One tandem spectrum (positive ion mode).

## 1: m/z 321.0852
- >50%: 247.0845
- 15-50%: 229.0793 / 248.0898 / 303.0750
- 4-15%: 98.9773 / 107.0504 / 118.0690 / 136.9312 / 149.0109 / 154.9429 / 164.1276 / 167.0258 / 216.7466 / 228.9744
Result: Neutral losses: H2O to 303.0750, C2H2O3 to 247.0845. No confident formula. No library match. Eluted at 299 s.

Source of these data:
Organism or sample type: Pseudomonas aeruginosa
MS platform: maXis
Preparation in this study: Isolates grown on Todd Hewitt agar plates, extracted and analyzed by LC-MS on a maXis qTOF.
Medium: Todd Hewitt agar
Material: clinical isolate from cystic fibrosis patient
Title: CF Strains Todd Hewitt Agar
Accession: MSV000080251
